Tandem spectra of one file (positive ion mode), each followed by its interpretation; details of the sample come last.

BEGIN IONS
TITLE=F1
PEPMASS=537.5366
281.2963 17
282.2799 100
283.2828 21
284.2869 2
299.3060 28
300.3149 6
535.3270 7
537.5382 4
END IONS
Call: Tentatively N-[2-(hexadecanoylamino)ethyl]hexadecanamide, CCCCCCCCCCCCCCCC(=O)NCCNC(=O)CCCCCCCCCCCCCCC or a related isomer (C34H68N2O2, [M+H]+). Likely class: Fatty Acyls. Estimated probability 0.68. It comes off at 11.9 min.
Assigned peaks: 537.5382 = C34H69N2O2+ precursor; 299.3060 = C18H39N2O+; 282.2799 = C18H36NO+; 281.2963 = C18H37N2+
Ranked candidates for C34H68N2O2 [M+H]+: N-[2-(hexadecanoylamino)ethyl]hexadecanamide, CCCCCCCCCCCCCCCC(=O)NCCNC(=O)CCCCCCCCCCCCCCC (0.68); none of these (0.32)

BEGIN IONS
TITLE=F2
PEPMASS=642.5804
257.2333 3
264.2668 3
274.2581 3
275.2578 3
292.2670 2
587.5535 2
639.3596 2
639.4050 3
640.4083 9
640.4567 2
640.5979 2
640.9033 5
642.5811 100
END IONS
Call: Ion formula C42H76NO3+; adduct and structure open. A better scan would help confirm this. It comes off at 13.1 min.

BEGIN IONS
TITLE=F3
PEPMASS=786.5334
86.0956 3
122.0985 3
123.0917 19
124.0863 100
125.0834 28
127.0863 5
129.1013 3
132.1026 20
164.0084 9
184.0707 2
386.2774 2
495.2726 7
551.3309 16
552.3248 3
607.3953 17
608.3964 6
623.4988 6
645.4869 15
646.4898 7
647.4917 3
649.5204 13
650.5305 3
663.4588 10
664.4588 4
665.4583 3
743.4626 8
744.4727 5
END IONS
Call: By mass alone: 132.1026 C6H14NO2+, 124.0863 C6H10N3+, 123.0917 C7H11N2+. It comes off at 11.8 min.

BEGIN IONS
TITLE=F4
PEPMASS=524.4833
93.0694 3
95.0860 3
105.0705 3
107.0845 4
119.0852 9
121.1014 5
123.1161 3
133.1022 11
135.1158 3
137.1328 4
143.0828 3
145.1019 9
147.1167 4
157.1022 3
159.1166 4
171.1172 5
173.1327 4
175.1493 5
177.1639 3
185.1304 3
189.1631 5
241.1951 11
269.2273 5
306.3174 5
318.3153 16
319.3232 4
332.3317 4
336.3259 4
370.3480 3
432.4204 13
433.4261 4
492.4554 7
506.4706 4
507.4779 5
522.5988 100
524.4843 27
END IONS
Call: By mass alone: 145.1019 C11H13+, 121.1014 C9H13+, 119.0852 C9H11+. It comes off at 12.8 min.

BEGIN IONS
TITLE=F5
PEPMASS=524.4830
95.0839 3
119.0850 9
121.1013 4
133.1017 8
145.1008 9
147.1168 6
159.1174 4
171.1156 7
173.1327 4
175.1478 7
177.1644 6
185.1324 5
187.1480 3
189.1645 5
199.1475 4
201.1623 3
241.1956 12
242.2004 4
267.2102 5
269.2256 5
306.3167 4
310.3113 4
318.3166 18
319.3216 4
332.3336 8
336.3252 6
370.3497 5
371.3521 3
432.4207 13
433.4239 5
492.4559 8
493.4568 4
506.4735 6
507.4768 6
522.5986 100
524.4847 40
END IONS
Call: By mass alone: 147.1168 C11H15+, 145.1008 C11H13+, 133.1017 C10H13+, 119.0850 C9H11+. It comes off at 12.1 min.

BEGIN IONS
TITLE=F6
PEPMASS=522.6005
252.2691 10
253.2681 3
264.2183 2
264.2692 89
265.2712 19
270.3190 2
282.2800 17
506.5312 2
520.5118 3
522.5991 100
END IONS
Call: Ranked ion formulas (unconfirmed): C36H76N+ (score 0.37, explains 36%). It comes off at 11.4 min.

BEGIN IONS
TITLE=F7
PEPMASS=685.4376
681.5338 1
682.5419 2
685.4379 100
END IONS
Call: Ion formula C42H63NaO4P+; adduct and structure open. This ion alone may not settle the call. It comes off at 11.8 min.

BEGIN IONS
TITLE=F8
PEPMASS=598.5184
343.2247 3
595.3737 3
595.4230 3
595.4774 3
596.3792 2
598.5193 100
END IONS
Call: Ion formula C37H69NNaO3+; adduct and structure open. This ion alone may not settle the call. It comes off at 11.5 min.

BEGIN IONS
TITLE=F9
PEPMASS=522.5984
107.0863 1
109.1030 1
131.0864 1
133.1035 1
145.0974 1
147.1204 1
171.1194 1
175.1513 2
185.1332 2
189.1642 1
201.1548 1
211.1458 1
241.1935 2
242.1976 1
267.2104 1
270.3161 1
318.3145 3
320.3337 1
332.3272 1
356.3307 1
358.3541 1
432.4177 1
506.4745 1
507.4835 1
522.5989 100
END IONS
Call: Tentative composition C36H76N+. It comes off at 12.9 min.

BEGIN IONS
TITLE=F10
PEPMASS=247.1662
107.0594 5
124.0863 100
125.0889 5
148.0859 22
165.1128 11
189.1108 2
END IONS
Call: Tentative composition C12H19N6+. Estimated probability 0.74. It comes off at 13.2 min.
Assigned peaks: 165.1128 = C8H13N4+; 148.0859 = C8H10N3+; 124.0863 = C6H10N3+; 107.0594 = C6H7N2+

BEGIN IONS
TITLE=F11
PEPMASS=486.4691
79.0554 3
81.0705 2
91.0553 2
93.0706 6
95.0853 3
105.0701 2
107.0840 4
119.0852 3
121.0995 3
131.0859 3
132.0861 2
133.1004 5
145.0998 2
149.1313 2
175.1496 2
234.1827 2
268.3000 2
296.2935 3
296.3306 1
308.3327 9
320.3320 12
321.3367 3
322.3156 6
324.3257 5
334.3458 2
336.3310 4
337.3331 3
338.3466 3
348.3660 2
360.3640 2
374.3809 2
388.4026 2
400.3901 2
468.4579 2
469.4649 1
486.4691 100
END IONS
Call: Tentative composition C33H60NO+. Estimated probability 0.54. It comes off at 11.5 min.
Assigned peaks: 486.4691 = C33H60NO+ precursor; 469.4649 = C33H59N+•; 468.4579 = C33H58N+; 360.3640 = C25H46N+; 334.3458 = C23H44N+; 324.3257 = C21H42NO+; 320.3320 = C22H42N+; 308.3327 = C21H42N+; 296.3306 = C20H42N+; 296.2935 = C19H38NO+; 268.3000 = C18H38N+; 149.1313 = C11H17+; 133.1004 = C10H13+; 131.0859 = C10H11+; 119.0852 = C9H11+; 105.0701 = C8H9+; 95.0853 = C7H11+; 93.0706 = C7H9+; 81.0705 = C6H9+
Ranked candidates for C33H59NO [M+H]+: CC(CCCCCCCN)CCCC(C)C1CCC2C3CC=C4CC(O)CCC4(C)C3CCC12C (0.16); CC(C)CCCC(C)C1CCC2C3CCC4=CC(NCCCCCCO)CCC4(C)C3CCC12C (0.08); CC(C)CCCC(C)C1CCC2C3CC=C4CC(O)(CCCCCCN)CCC4(C)C3CCC12C (0.07); CC(C)CCCC(C)C1CCC2C3CC=C4CC(OCCCCCCN)CCC4(C)C3CCC12C (0.03); CCCCCCNOC1CCC2(C)C(=CCC3C2CCC2(C)C(C(C)CCCC(C)C)CCC32)C1 (0.03); none of these (0.63)

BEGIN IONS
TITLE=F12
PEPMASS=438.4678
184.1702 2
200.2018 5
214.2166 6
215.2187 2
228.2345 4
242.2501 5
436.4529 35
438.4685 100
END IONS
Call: Tentative composition C29H60NO+. It comes off at 11.7 min.

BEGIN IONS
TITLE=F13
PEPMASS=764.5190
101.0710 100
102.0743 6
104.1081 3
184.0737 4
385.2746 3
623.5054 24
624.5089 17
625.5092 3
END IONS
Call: Ion formula C43H75NO8P+; adduct and structure open. Some main peaks are unassigned, so the spectrum may be mixed. It comes off at 11.8 min.

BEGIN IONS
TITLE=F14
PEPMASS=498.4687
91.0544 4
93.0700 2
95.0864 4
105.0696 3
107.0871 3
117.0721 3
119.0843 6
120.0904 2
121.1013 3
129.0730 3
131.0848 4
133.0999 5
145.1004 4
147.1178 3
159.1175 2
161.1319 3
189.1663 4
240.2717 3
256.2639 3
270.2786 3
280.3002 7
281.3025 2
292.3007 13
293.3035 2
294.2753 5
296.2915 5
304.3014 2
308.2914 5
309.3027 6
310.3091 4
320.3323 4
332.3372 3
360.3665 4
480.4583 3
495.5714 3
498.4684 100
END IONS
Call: Tentative composition C34H60NO+. Estimated probability 0.54. It comes off at 11.3 min.
Assigned peaks: 498.4684 = C34H60NO+ precursor; 480.4583 = C34H58N+; 320.3323 = C22H42N+; 310.3091 = C20H40NO+; 304.3014 = C21H38N+; 292.3007 = C20H38N+; 280.3002 = C19H38N+; 270.2786 = C17H36NO+; 256.2639 = C16H34NO+; 161.1319 = C12H17+; 159.1175 = C12H15+; 145.1004 = C11H13+; 133.0999 = C10H13+; 131.0848 = C10H11+; 121.1013 = C9H13+; 119.0843 = C9H11+; 105.0696 = C8H9+; 95.0864 = C7H11+; 93.0700 = C7H9+; 91.0544 = C7H7+

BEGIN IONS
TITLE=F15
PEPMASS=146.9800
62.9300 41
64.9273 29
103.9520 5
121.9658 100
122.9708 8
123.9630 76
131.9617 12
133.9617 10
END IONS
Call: Reads as inorganic or metal-containing ion. Estimated probability 0.80. It comes off at 12.7 min.

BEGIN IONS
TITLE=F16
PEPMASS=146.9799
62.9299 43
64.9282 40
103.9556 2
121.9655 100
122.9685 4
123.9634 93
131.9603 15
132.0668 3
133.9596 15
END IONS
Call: Reads as inorganic or metal-containing ion. Estimated probability 0.80. It comes off at 13.1 min.

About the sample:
Source given for the study: food metagenome
Instrument: maXis
Material: silversides 12
Method: dilution 1x
Data set: GFOP - subsets - Qemistree
Tags: food, global foodomics
